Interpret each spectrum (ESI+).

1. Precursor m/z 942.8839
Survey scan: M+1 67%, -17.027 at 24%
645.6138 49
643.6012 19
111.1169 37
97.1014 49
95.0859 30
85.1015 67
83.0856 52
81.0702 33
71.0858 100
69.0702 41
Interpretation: Assigned ions: 97.1014 C7H13+, 85.1015 C6H13+, 83.0856 C6H11+, 71.0858 C5H11+. Ion formula probably C61H116NO5+. Confidence 0.61. Retention 21.9 min. Collision energy 27.5.

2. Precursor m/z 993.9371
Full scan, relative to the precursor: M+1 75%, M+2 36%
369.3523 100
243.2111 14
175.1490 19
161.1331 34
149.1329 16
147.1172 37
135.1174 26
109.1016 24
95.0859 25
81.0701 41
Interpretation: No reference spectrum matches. No confident formula. Fragments with one fitting formula: 161.1331 C12H17+, 147.1172 C11H15+, 81.0701 C6H9+. Retention 22.0 min. Collision energy 27.5.

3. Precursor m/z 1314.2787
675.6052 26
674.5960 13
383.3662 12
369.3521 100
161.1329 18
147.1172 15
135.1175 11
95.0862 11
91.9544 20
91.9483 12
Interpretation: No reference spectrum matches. No confident formula. Fragments with one fitting formula: 161.1329 C12H17+, 147.1172 C11H15+, 135.1175 C10H15+. The spectrum may be mixed. Retention 22.1 min. Collision energy 27.5.

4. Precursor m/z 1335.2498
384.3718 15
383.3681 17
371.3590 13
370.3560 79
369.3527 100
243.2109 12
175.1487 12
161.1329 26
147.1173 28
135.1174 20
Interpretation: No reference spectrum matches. No confident formula. Fragments with one fitting formula: 161.1329 C12H17+, 147.1173 C11H15+, 135.1174 C10H15+. The spectrum may be mixed. Retention 21.9 min. Collision energy 27.5.

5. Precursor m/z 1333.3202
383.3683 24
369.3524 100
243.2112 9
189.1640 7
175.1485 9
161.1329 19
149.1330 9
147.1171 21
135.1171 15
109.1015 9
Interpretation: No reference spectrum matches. No confident formula. Fragments with one fitting formula: 161.1329 C12H17+, 147.1171 C11H15+, 135.1171 C10H15+. Retention 21.9 min. Collision energy 27.5.

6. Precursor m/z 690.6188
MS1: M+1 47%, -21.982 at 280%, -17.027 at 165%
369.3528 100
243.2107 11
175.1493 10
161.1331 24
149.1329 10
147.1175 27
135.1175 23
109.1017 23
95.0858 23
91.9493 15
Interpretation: Assigned ions: 369.3528 C27H45+, 147.1175 C11H15+. Likely the lipid CE 20:4 (C47H76O2, [M+NH4]+). Confidence 0.90. Retention 22.1 min. Collision energy 27.5.

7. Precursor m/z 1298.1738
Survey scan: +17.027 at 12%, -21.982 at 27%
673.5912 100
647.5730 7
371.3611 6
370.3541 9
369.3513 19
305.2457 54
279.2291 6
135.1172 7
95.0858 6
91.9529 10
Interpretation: Ion formula C90H153O4+; adduct and structure open. This ion alone may not settle the call. Some main peaks are unassigned, so the spectrum may be mixed. Retention 22.1 min. Collision energy 27.5.

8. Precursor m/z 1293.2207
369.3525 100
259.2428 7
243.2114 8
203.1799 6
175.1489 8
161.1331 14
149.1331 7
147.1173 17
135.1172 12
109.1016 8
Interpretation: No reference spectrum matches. No confident formula. Fragments with one fitting formula: 161.1331 C12H17+, 147.1173 C11H15+, 135.1172 C10H15+. Retention 22.0 min. Collision energy 27.5.

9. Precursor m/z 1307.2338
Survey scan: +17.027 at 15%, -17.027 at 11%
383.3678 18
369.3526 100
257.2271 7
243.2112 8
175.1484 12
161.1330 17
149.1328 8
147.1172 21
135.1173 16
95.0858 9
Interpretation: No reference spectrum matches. No confident formula. Fragments with one fitting formula: 161.1330 C12H17+, 147.1172 C11H15+, 135.1173 C10H15+. Retention 22.1 min. Collision energy 27.5.

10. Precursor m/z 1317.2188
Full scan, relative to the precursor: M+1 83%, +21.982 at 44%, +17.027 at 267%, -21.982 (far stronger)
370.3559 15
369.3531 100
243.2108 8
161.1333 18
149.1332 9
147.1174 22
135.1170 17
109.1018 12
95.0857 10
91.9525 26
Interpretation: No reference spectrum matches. No confident formula. Fragments with one fitting formula: 161.1333 C12H17+, 147.1174 C11H15+, 135.1170 C10H15+. Retention 22.0 min. Collision energy 27.5.

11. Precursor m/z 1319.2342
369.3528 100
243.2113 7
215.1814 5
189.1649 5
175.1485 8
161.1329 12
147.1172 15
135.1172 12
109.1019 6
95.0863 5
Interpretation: Likely the lipid CE 18:1 (C45H78O2, [2M+NH4]+). This ion alone may not settle the call. Confidence 0.70. Retention 22.0 min. Collision energy 27.5.

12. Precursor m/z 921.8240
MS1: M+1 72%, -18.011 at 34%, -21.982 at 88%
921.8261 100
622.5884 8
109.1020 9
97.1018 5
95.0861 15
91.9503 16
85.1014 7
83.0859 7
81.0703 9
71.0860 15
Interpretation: Ion formula probably C59H110NaO5+. This ion alone may not settle the call. Confidence 0.64. Retention 21.9 min. Collision energy 27.5.

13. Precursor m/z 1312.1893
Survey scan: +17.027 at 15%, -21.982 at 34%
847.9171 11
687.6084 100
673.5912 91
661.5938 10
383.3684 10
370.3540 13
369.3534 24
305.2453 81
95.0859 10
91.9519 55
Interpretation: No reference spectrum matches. No confident formula. Fragments with one fitting formula: 95.0859 C7H11+. Retention 22.1 min. Collision energy 27.5.

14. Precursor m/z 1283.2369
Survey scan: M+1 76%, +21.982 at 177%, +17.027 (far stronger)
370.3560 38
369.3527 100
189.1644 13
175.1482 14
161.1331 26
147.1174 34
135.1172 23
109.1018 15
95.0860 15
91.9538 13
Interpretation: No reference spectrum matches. No confident formula. Fragments with one fitting formula: 161.1331 C12H17+, 147.1174 C11H15+, 135.1172 C10H15+. Retention 22.0 min. Collision energy 27.5.

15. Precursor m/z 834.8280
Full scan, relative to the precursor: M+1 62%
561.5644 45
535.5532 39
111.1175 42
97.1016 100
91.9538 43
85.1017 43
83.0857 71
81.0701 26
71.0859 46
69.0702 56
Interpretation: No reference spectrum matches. No confident formula. Fragments with one fitting formula: 97.1016 C7H13+, 83.0857 C6H11+, 69.0702 C5H9+. Retention 22.1 min. Collision energy 27.5.

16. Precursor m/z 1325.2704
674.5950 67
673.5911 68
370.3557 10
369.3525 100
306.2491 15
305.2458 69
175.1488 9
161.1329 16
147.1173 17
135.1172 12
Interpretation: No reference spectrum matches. No confident formula. Fragments with one fitting formula: 161.1329 C12H17+, 147.1173 C11H15+, 135.1172 C10H15+. The spectrum may be mixed. Retention 22.0 min. Collision energy 27.5.

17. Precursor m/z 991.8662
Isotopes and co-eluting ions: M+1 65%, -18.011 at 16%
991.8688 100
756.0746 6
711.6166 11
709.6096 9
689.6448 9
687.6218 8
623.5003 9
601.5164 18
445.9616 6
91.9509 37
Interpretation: Ion formula probably C63H116NaO6+. This scan alone may not settle the call. Retention 22.1 min. Collision energy 27.5.

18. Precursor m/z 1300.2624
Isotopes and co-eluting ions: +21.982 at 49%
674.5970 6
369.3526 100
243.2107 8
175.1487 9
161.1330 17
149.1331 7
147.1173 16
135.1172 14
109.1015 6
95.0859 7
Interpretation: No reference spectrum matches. No confident formula. Fragments with one fitting formula: 161.1330 C12H17+, 147.1173 C11H15+, 135.1172 C10H15+. Retention 22.0 min. Collision energy 27.5.

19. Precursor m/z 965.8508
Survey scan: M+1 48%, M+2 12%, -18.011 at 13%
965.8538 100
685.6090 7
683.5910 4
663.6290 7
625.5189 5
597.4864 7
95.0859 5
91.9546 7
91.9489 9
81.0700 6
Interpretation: Ion formula C61H114NaO6+; adduct and structure open. This ion alone may not settle the call. Confidence 0.98. Retention 22.1 min. Collision energy 27.5.

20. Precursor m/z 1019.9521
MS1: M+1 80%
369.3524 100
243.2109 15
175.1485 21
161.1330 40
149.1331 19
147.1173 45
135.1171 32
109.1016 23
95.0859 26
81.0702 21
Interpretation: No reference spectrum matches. No confident formula. Fragments with one fitting formula: 161.1330 C12H17+, 147.1173 C11H15+, 135.1171 C10H15+. Retention 22.0 min. Collision energy 27.5.

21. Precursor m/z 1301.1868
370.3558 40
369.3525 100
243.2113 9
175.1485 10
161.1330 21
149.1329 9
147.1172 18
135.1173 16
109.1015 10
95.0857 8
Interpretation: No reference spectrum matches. No confident formula. Fragments with one fitting formula: 161.1330 C12H17+, 147.1172 C11H15+, 135.1173 C10H15+. The spectrum may be mixed. Retention 22.0 min. Collision energy 27.5.

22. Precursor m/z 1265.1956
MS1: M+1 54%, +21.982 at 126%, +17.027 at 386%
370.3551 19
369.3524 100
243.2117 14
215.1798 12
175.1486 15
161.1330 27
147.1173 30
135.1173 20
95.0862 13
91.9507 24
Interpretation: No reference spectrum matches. No confident formula. Fragments with one fitting formula: 161.1330 C12H17+, 147.1173 C11H15+, 135.1173 C10H15+. Retention 22.1 min. Collision energy 27.5.

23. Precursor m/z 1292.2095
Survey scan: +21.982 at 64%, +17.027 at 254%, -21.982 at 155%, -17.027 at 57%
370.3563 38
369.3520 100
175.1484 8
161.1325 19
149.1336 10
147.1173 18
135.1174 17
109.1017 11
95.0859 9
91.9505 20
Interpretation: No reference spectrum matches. No confident formula. Fragments with one fitting formula: 147.1173 C11H15+, 135.1174 C10H15+, 109.1017 C8H13+. Retention 22.1 min. Collision energy 27.5.

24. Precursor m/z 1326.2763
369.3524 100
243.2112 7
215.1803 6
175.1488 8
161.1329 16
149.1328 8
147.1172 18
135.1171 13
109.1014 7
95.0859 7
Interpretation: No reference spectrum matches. No confident formula. Fragments with one fitting formula: 161.1329 C12H17+, 147.1172 C11H15+, 135.1171 C10H15+. Retention 21.9 min. Collision energy 27.5.

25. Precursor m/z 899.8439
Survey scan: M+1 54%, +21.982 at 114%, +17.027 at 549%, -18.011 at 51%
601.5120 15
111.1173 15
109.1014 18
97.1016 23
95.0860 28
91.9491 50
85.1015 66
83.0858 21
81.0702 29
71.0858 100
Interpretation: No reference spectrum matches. No confident formula. Fragments with one fitting formula: 85.1015 C6H13+, 81.0702 C6H9+, 71.0858 C5H11+. Retention 21.9 min. Collision energy 27.5.

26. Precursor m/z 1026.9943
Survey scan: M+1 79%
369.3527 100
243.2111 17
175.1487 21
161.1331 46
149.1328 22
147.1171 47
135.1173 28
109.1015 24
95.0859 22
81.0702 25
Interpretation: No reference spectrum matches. No confident formula. Fragments with one fitting formula: 161.1331 C12H17+, 147.1171 C11H15+, 135.1173 C10H15+. Retention 22.0 min. Collision energy 27.5.

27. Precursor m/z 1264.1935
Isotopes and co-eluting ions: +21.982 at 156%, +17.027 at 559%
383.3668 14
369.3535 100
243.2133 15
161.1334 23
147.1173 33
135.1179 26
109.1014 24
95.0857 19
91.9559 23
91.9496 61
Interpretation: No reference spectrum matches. No confident formula. Fragments with one fitting formula: 147.1173 C11H15+, 135.1179 C10H15+, 109.1014 C8H13+. Retention 22.1 min. Collision energy 27.5.

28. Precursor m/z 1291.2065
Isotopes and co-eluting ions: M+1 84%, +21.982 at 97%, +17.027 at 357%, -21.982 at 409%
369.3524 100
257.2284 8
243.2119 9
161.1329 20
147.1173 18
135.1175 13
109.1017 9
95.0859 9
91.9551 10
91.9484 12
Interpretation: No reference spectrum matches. No confident formula. Fragments with one fitting formula: 161.1329 C12H17+, 147.1173 C11H15+, 135.1175 C10H15+. Retention 22.1 min. Collision energy 27.5.

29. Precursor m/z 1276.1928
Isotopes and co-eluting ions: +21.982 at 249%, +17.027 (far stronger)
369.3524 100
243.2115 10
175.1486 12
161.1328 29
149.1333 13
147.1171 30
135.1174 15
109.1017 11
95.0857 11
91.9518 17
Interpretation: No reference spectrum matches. No confident formula. Fragments with one fitting formula: 161.1328 C12H17+, 147.1171 C11H15+, 135.1174 C10H15+. Retention 22.0 min. Collision energy 27.5.

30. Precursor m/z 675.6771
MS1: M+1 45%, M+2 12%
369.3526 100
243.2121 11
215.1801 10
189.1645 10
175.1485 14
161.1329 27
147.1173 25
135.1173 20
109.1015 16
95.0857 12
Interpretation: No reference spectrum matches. Formula candidates: C44H87N2O2+ (score 0.47, explains 96%); C49H87+ (score 0.38, explains 96%). Fragments with one fitting formula: 161.1329 C12H17+, 147.1173 C11H15+, 135.1173 C10H15+. Retention 21.9 min. Collision energy 27.5.

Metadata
Acquired on: Thermo Q Exactive Orbitrap
Study design: Mice on different diets (control, high-fat diet, linoleic acid-enriched diet) were treated with dimethyl fumarate or vehicle in an EAE model of multiple sclerosis. Plasma lipidomics tests how diet changes the response to dimethyl fumarate.
Run type: pooled QC
This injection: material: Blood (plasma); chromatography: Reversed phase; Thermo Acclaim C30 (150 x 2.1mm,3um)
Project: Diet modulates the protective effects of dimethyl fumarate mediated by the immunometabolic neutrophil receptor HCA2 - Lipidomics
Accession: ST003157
